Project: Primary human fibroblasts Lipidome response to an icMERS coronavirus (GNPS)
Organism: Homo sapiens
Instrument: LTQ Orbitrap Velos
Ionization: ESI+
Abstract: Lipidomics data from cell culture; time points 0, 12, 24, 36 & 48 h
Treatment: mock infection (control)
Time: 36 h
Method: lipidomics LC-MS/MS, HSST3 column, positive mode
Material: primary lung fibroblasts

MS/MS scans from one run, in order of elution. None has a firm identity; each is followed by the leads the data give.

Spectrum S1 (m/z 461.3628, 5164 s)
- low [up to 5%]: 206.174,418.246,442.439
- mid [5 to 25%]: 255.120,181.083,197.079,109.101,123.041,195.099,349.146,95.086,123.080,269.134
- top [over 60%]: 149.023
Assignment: Likely formula C29H48O4 ([M+H]+, ion C29H49O4+). Likely class: Benzene and substituted derivatives. This scan alone may not settle the call.
Peak formulas, by exact mass: 149.023 C8H5O3+; 123.080 C8H11O+; 109.101 C8H13+; 95.086 C7H11+
Candidates for C29H48O4 [M+H]+, with the chance of each: 1-O-decyl 2-O-undecyl benzene-1,2-dicarboxylate, CCCCCCCCCCCOC(=O)c1ccccc1C(=O)OCCCCCCCCCC 21%; 2-henicosoxycarbonylbenzoic acid, CCCCCCCCCCCCCCCCCCCCCOC(=O)c1ccccc1C(=O)O 10%; none of these 69%

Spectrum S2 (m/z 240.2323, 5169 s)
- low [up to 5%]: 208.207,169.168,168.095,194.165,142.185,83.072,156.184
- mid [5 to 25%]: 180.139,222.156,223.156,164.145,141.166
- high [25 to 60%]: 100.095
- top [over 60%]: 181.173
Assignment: Ion formula probably C15H30NO+. This scan alone may not settle the call. Some main peaks are unassigned, so the spectrum may be mixed.

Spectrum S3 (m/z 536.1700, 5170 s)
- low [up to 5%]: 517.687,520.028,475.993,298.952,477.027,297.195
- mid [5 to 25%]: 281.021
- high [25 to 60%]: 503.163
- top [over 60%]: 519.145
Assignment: Likely siloxane background ion. This scan alone may not settle the call.

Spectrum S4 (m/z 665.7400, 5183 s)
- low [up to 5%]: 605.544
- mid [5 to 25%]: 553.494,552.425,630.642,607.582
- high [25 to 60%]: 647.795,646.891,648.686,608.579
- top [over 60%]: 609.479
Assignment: Likely inorganic or metal-containing ion. This scan alone may not settle the call.

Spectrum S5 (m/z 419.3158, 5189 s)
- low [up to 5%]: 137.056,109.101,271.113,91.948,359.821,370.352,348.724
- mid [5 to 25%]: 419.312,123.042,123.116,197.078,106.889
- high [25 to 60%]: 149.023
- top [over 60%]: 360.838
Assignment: Likely formula C26H42O4 ([M+H]+, ion C26H43O4+).

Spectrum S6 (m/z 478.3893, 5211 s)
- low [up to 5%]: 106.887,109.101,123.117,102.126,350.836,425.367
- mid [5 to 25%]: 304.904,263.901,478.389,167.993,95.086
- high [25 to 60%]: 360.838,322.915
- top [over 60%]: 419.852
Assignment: Ion formula probably C29H52NO4+. This scan alone may not settle the call. Some main peaks are unassigned, so the spectrum may be mixed.

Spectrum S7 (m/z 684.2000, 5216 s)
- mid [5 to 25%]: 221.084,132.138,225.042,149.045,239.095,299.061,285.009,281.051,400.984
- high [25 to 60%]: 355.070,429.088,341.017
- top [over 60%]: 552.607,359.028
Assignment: Likely siloxane background ion.

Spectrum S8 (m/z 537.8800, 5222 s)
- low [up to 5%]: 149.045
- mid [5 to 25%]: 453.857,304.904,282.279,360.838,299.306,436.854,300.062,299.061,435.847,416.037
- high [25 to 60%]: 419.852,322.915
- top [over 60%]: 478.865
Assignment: Likely inorganic or metal-containing ion.

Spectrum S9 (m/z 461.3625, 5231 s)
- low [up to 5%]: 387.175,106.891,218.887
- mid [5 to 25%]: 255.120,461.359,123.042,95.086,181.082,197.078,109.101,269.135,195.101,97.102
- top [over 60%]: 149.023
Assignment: Likely formula C29H48O4 ([M+H]+, ion C29H49O4+).
Peak formulas, by exact mass: 461.359 precursor; 195.101 C11H15O3+; 149.023 C8H5O3+; 109.101 C8H13+; 97.102 C7H13+; 95.086 C7H11+
Candidates for C29H48O4 [M+H]+, with the chance of each: 1-O-decyl 2-O-undecyl benzene-1,2-dicarboxylate, CCCCCCCCCCCOC(=O)c1ccccc1C(=O)OCCCCCCCCCC 20%; 2-henicosoxycarbonylbenzoic acid, CCCCCCCCCCCCCCCCCCCCCOC(=O)c1ccccc1C(=O)O 7%; none of these 73%

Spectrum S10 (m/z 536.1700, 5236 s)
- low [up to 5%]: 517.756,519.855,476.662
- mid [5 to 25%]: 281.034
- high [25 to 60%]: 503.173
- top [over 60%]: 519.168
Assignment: Likely siloxane background ion. This scan alone may not settle the call.

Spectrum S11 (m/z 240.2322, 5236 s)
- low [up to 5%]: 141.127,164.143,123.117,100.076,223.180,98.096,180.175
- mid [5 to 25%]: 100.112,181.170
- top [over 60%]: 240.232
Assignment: Ion formula probably C15H30NO+.
Peak formulas, by exact mass: 240.232 precursor; 141.127 C9H17O+ (C6H13N lost); 123.117 C9H15+; 100.112 C6H14N+; 100.076 C5H10NO+

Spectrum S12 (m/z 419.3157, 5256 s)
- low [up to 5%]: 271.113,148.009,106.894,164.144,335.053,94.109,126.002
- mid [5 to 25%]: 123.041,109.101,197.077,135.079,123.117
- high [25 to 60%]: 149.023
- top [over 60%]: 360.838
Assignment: Ion formula probably C26H43O4+. This scan alone may not settle the call. Some main peaks are unassigned, so the spectrum may be mixed.

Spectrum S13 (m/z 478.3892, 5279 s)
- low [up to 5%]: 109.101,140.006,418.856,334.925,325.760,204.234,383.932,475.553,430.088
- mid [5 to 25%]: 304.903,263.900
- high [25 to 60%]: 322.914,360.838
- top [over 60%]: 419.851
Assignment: Ion formula probably C29H52NO4+. This ion alone may not settle the call. Some main peaks are unassigned, so the spectrum may be mixed.

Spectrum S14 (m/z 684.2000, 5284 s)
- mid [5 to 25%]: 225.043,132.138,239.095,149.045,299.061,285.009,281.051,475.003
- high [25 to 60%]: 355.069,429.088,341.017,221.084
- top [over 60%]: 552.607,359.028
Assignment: Likely siloxane background ion.

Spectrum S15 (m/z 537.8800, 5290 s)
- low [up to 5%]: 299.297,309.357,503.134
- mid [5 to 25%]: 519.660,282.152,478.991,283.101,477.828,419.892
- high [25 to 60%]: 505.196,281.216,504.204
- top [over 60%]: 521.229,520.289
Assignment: Likely inorganic or metal-containing ion. This scan alone may not settle the call.
